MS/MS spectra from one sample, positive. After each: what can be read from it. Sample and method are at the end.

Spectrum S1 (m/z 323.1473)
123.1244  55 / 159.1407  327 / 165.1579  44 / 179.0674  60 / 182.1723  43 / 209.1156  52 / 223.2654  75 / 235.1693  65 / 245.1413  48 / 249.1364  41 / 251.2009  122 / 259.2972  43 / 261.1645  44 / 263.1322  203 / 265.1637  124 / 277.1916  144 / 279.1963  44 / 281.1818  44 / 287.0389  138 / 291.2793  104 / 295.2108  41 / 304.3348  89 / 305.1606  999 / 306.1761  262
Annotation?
Ion formula C15H24NaO6+; adduct and structure open. This ion alone may not settle the call. Retention 3.8 min.

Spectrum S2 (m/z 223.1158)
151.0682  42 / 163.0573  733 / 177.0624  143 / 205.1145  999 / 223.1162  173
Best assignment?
Ion formula C13H19OS+; adduct and structure open. This scan alone may not settle the call. Some main peaks are unassigned, so the spectrum may be mixed. Retention 3.9 min.

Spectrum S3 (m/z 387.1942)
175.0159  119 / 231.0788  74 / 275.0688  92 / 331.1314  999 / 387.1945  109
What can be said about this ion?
Precursor loses C4H8 to 331.1314. Candidate ion formulas, none certain: C19H32O6P+ (100% of fragment height). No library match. Retention 4.1 min.

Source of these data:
Organism: Homo sapiens
Acquired on: LTQ Velos ETD
Preparation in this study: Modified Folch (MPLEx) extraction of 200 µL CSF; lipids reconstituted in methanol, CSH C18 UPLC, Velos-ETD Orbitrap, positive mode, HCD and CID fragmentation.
Method: lipidomics LC-MS/MS positive mode
Material: cerebrospinal fluid
Clinical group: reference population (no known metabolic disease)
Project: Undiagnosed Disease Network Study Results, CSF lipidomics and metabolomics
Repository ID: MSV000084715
